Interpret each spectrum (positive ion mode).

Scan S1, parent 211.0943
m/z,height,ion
98.9842,1.00,
149.0599,0.77,
211.0944,0.56,C9H16NaO4+ (precursor)
179.0705,0.50,
105.0336,0.46,C7H5O+ loss of C2H11NaO3
99.0439,0.33,C5H7O2+ loss of C4H9NaO2
107.0855,0.25,C8H11+ loss of CH5NaO4
153.0910,0.23,C9H13O2+ loss of H3NaO2
95.0856,0.21,C7H11+ loss of C2H5NaO4
105.0699,0.21,C8H9+ loss of CH7NaO4
Best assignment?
Likely formula C9H16O4 ([M+Na]+, ion C9H16NaO4+). This ion alone may not settle the call. Elutes at 3.1 min.

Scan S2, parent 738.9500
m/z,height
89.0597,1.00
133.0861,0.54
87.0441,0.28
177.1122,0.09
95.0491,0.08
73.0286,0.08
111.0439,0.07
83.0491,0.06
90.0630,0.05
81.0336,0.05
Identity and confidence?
Low-mass fragments fit 133.0861 C6H13O3+, 111.0439 C6H7O2+, 95.0491 C6H7O+, 89.0597 C4H9O2+, 87.0441 C4H7O2+, 83.0491 C5H7O+, 73.0286 C3H5O2+. Elutes at 3.2 min.

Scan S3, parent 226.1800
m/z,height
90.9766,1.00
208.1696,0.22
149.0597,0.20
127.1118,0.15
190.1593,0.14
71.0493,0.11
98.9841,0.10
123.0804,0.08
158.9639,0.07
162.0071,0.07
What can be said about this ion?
Composition C13H24NO2+; not identified further. A better scan would help confirm this. Some main peaks are unassigned, so the spectrum may be mixed. Elutes at 3.5 min.

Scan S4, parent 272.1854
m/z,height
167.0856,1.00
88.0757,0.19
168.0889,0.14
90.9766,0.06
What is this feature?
Best ion formula, uncertain: C14H26NO4+. Some main peaks are unassigned, so the spectrum may be mixed. Elutes at 3.5 min.

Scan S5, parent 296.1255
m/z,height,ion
296.1255,1.00,C16H19NNaO3+ (precursor)
209.1172,0.21,C12H17O3+ loss of C4H2NNa
125.0599,0.06,C7H9O2+ loss of C9H10NNaO
191.1069,0.06,C12H15O2+ loss of C4H4NNaO
210.1208,0.05,
127.1119,0.05,C8H15O+ loss of C8H4NNaO2
95.0855,0.04,C7H11+
81.0700,0.04,C6H9+
151.1117,0.04,C10H15O+ loss of C6H4NNaO2
163.1117,0.04,C11H15O+ loss of C5H4NNaO2
Best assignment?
[M+Na]+ of C16H19NO3; best candidate, uncertain: O=C(C=CC=Cc1ccc(O)c(O)c1)N1CCCCC1. This ion alone may not settle the call. Elutes at 3.6 min.

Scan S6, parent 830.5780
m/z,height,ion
407.2789,1.00,C24H39O5+
389.2686,0.56,C24H37O4+
353.2474,0.34,C24H33O2+
408.2827,0.22,
371.2580,0.20,C24H35O3+
390.2722,0.13,
307.2424,0.11,C23H31+
354.2507,0.10,
325.2519,0.08,C23H33O+
335.2369,0.05,C24H31O+
Identity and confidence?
[2M+NH4]+ of C24H38O5; best candidate, uncertain: 3-alpha-7-beta-12-keto, CC(CCC(=O)O)C1CCC2C3C(O)CC4CC(O)CCC4(C)C3CC(=O)C12C. Likely class: Steroids and steroid derivatives. This ion alone may not settle the call. Elutes at 3.7 min.

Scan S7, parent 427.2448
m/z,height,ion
427.2443,1.00,C24H36NaO5+ (precursor)
355.2630,0.39,
356.2664,0.25,
373.2738,0.05,
374.2767,0.04,
357.2690,0.04,
213.1635,0.04,C16H21+
95.0854,0.03,C7H11+
133.1012,0.03,C10H13+
107.0854,0.03,C8H11+
What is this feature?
[M+Na]+ of C24H36O5; a weak lead is 3a-7,12-diketo-cholanic-acid, CC(CCC(=O)O)C1CCC2C3C(=O)CC4CC(O)CCC4(C)C3CC(=O)C12C or something close to it. Likely class: Steroids and steroid derivatives. This ion alone may not settle the call. Elutes at 3.7 min.

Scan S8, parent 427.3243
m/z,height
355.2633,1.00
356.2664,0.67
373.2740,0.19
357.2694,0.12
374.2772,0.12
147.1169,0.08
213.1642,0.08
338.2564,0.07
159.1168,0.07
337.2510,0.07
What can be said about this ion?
Likely Muricholic acid, CC(CCC(=O)O)C1CCC2C3C(O)C(O)C4CC(O)CCC4(C)C3CCC12C or a close isomer (C24H40O5, [M+NH4]+). Likely class: Steroids and steroid derivatives. What was isolated is the M+1 isotope of that ion. Elutes at 3.8 min.

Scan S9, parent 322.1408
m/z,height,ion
91.8883,1.00,
305.1728,0.89,
107.0856,0.86,C8H11+
123.0806,0.86,C8H11O+ loss of C10H10NNaO2
95.0855,0.77,C7H11+
81.0702,0.76,C6H9+
147.8294,0.64,
71.0497,0.63,C4H7O+
280.8788,0.62,
281.1720,0.55,
Best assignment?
Composition C18H21NNaO3+; not identified further. This ion alone may not settle the call. Elutes at 4.0 min.

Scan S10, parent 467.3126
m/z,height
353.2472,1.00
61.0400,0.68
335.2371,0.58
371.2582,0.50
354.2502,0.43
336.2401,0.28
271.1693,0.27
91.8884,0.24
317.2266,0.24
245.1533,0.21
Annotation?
Unassigned. Elutes at 4.0 min.

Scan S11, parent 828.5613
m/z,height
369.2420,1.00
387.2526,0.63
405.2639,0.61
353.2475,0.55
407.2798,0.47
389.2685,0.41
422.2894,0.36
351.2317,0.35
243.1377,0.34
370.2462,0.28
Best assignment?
Unknown. Elutes at 4.1 min.

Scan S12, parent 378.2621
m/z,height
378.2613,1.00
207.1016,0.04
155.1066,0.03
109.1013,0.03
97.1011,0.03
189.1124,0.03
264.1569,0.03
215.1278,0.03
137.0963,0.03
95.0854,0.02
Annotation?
Low-mass fragments fit 155.1066 C9H15O2+, 137.0963 C9H13O+, 109.1013 C8H13+, 97.1011 C7H13+, 95.0854 C7H11+. Elutes at 4.3 min.

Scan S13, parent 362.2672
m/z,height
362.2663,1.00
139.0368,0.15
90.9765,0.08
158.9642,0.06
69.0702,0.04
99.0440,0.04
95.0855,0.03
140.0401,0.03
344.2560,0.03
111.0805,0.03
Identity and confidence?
Neutral losses: H2O to 344.2560. Low-mass fragments fit 111.0805 C7H11O+, 99.0440 C5H7O2+, 95.0855 C7H11+, 69.0702 C5H9+. Elutes at 4.5 min.

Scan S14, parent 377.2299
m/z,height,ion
377.2295,1.00,C20H34NaO5+ (precursor)
247.1301,0.16,C13H20NaO3+ loss of C7H14O2
95.0856,0.13,C7H11+
81.0700,0.10,C6H9+
343.2106,0.10,
97.0648,0.09,C6H9O+
109.1012,0.09,C8H13+
123.0805,0.07,C8H11O+
99.0440,0.07,C5H7O2+
111.9420,0.07,
Which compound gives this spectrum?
Best ion formula, uncertain: C20H34NaO5+. Elutes at 4.6 min.

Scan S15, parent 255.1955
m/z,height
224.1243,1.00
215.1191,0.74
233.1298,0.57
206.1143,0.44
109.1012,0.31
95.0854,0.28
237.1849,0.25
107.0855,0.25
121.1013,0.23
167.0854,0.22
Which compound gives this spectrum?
Best ion formula, uncertain: C15H27O3+. Some main peaks are unassigned, so the spectrum may be mixed. Elutes at 4.6 min.

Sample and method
Organism: Homo sapiens
MS platform: Q Exactive
Method: positive mode, Q Exactive
Material: stool
Clinical group: schizophrenia
Data set: Schizophrenia and aging study
